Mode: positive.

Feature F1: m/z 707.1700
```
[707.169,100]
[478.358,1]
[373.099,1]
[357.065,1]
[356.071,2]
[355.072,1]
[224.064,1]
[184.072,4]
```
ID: Reads as siloxane background ion. This scan alone may not settle the call. (p = 0.93). tR 10.0 min.

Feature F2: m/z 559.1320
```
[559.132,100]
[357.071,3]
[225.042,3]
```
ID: Reads as siloxane background ion. (p = 0.95). tR 8.9 min.

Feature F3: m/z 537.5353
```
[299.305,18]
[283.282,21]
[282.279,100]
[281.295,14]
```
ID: [M+H]+ of C34H68N2O2; a weak lead is N-[2-(hexadecanoylamino)ethyl]hexadecanamide, CCCCCCCCCCCCCCCC(=O)NCCNC(=O)CCCCCCCCCCCCCCC or something close to it. Class: Fatty Acyls. (p = 0.68). tR 12.0 min.
Chance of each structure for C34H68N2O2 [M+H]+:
N-[2-(hexadecanoylamino)ethyl]hexadecanamide, CCCCCCCCCCCCCCCC(=O)NCCNC(=O)CCCCCCCCCCCCCCC: 0.68
other: 0.32
Peak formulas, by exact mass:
299.305: C18H39N2O+
282.279: C18H36NO+
281.295: C18H37N2+

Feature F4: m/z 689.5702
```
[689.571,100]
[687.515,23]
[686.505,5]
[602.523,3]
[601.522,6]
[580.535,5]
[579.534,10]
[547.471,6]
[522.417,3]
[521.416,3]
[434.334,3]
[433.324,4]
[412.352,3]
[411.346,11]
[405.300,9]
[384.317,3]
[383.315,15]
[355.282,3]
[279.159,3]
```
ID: Composition C41H78NaO6+; not identified further. This scan alone may not settle the call. tR 11.1 min.

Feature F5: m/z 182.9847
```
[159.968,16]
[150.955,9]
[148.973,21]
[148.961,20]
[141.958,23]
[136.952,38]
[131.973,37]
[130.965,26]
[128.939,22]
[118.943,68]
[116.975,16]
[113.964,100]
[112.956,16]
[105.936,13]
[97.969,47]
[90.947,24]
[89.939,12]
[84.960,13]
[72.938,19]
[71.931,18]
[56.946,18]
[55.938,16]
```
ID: Reads as inorganic or metal-containing ion. (p = 0.80). tR 13.4 min.

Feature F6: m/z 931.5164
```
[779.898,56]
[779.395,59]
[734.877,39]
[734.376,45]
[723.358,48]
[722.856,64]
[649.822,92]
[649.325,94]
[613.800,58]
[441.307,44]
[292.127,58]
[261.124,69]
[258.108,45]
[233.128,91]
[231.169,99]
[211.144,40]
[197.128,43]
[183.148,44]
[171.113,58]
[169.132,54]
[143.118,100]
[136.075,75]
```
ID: By mass alone: 143.118 C7H15N2O+. tR 5.3 min.

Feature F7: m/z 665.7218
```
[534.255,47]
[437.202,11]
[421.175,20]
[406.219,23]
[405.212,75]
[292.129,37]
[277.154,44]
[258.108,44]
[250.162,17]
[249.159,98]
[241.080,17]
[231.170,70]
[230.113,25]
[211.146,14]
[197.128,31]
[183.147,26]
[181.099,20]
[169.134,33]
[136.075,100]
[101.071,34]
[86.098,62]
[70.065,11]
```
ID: By mass alone: 169.134 C9H17N2O+, 101.071 C4H9N2O+, 70.065 C4H8N+. tR 4.9 min.

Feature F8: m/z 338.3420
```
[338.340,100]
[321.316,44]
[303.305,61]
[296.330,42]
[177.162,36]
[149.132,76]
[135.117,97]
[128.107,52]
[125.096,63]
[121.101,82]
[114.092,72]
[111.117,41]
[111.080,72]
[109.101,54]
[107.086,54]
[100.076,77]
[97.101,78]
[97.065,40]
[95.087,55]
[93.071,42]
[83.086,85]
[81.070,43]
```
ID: Likely formula C22H43NO ([M+H]+, ion C22H44NO+). Class: Fatty Acyls. (p = 0.96). tR 9.7 min.
Peak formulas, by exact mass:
338.340: C22H44NO+ precursor
303.305: C22H39+
296.330: C20H42N+
149.132: C11H17+
135.117: C10H15+
128.107: C7H14NO+
125.096: C8H13O+
121.101: C9H13+
114.092: C6H12NO+
111.117: C8H15+
111.080: C7H11O+
109.101: C8H13+
107.086: C8H11+
100.076: C5H10NO+
97.101: C7H13+
97.065: C6H9O+
83.086: C6H11+
81.070: C6H9+

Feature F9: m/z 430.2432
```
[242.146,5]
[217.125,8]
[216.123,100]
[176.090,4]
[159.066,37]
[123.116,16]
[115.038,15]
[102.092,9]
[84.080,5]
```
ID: [M+H]+ of C21H35NO8, probably COC(=O)CCC(=O)OCCN1C(C)(C)CC(OC(=O)CCC(=O)OC)CC1(C)C. Class: Carboxylic acids and derivatives. (p = 0.78). tR 3.9 min.
Chance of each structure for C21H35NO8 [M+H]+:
COC(=O)CCC(=O)OCCN1C(C)(C)CC(OC(=O)CCC(=O)OC)CC1(C)C: 0.78
other: 0.22
Peak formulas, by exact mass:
216.123: C10H18NO4+
123.116: C9H15+
102.092: C5H12NO+
84.080: C5H10N+ tetrahydropyridinium (piperidine type)

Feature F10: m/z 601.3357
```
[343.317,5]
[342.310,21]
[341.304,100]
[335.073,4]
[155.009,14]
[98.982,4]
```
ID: Likely the lipid LPI 18:0 (C27H53O12P, [M+H]+). (p = 0.78). tR 7.3 min.
Peak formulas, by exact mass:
341.304: C21H41O3+
335.073: C9H20O11P+

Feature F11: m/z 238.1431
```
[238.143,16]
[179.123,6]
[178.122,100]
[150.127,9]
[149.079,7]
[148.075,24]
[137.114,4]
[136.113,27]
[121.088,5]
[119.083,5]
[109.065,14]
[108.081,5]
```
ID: Likely formula C13H19NO3 ([M+H]+, ion C13H20NO3+). (p = 0.89). tR 5.4 min.
Peak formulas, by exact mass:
238.143: C13H20NO3+ precursor
178.122: C11H16NO+
150.127: C10H16N+
148.075: C9H10NO+
136.113: C9H14N+
109.065: C7H9O+
108.081: C7H10N+

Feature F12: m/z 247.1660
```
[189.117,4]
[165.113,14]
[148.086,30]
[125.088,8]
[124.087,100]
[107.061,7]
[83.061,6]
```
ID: Ion formula probably C12H19N6+. (p = 0.74). tR 13.2 min.
Peak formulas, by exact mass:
165.113: C8H13N4+
148.086: C8H10N3+
124.087: C6H10N3+
83.061: C4H7N2+

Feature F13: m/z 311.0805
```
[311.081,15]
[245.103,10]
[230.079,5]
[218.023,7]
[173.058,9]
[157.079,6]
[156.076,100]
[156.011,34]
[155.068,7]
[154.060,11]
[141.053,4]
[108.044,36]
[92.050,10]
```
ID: [M+H]+ of C12H14N4O4S, probably Sulfadimethoxine, COc1cc(NS(=O)(=O)c2ccc(N)cc2)nc(OC)n1. Class: Benzene and substituted derivatives. (p = 0.79). tR 4.3 min.
Chance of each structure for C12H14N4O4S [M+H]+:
Sulfadimethoxine, COc1cc(NS(=O)(=O)c2ccc(N)cc2)nc(OC)n1: 0.79
sulphamoprine, COc1cc(OC)nc(NS(=O)(=O)c2ccc(N)cc2)n1: 0.09
Sulfadoxine, COc1ncnc(NS(=O)(=O)c2ccc(N)cc2)c1OC: 0.05
other: 0.07
Peak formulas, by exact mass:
311.081: C12H15N4O4S+ precursor
245.103: C12H13N4O2+
218.023: C6H8N3O4S+ (*S(=O)(=O)Nc1cc(OC)nc(OC)n1)
156.076: C6H10N3O2+ (*Nc1cc(OC)nc(OC)n1)
156.011: C6H6NO2S+ (*S(=O)(=O)c1ccc(N)cc1)
154.060: C6H8N3O2+ (*Nc1cc(OC)nc(OC)n1)
108.044: C6H6NO+
92.050: C6H6N+ (*c1ccc(N)cc1)

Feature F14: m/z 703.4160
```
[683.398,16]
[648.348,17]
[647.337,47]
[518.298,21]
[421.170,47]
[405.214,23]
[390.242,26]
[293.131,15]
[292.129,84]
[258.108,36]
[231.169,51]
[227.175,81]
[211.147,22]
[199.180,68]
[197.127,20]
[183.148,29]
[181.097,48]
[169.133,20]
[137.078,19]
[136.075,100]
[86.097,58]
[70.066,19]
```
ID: By mass alone: 86.097 C5H12N+. Commonly read as 86.097 (leucine or isoleucine immonium), though other structures fit. tR 5.1 min.

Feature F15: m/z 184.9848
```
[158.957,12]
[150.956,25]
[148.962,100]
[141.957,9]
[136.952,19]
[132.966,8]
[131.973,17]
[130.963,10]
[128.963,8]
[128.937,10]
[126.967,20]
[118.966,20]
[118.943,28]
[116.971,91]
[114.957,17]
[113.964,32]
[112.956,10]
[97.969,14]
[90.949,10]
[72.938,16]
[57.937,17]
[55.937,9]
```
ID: Reads as inorganic or metal-containing ion. (p = 0.80). tR 13.3 min.

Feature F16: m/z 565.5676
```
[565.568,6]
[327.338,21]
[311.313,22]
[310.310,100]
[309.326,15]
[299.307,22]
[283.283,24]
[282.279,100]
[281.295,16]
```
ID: Likely N-[2-(hexadecanoylamino)ethyl]octadecanamide, CCCCCCCCCCCCCCCCCC(=O)NCCNC(=O)CCCCCCCCCCCCCCC or a close isomer (C36H72N2O2, [M+H]+). Class: Fatty Acyls. (p = 0.73). tR 13.1 min.
Chance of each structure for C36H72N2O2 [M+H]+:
N-[2-(hexadecanoylamino)ethyl]octadecanamide, CCCCCCCCCCCCCCCCCC(=O)NCCNC(=O)CCCCCCCCCCCCCCC: 0.73
other: 0.27
Peak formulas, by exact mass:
565.568: C36H73N2O2+ precursor
310.310: C20H40NO+
309.326: C20H41N2+
299.307: C18H39N2O+
282.279: C18H36NO+
281.295: C18H37N2+

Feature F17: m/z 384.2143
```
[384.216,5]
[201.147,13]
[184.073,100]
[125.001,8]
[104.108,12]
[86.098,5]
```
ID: Tentatively the lipid LPC 8:0 (C16H34NO7P, [M+H]+). (p = 0.61). tR 4.4 min.
Peak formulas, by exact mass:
384.216: C16H35NO7P+ precursor
201.147: C11H21O3+
184.073: C5H15NO4P+

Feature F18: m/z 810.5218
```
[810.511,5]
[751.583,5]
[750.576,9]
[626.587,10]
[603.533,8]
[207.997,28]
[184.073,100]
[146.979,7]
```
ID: Ion formula probably C42H78NNaO10P+. Another ion of the same compound would help confirm this. (p = 0.69). tR 9.3 min.

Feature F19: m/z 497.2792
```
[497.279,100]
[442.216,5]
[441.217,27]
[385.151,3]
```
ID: Likely formula C28H43O4P ([M+Na]+, ion C28H43NaO4P+). Class: Organic phosphoric acids and derivatives. Another ion of the same compound would help confirm this. (p = 0.84). tR 8.2 min.
Peak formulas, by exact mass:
497.279: C28H43NaO4P+ precursor
441.217: C24H35NaO4P+

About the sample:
Source given for the study: food metagenome
Mass spectrometer: maXis
Study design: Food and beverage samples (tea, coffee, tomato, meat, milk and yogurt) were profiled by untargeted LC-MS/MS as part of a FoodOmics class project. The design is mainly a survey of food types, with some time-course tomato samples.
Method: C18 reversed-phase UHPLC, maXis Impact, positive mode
Material: cow milk
Extract: ethanol
Project: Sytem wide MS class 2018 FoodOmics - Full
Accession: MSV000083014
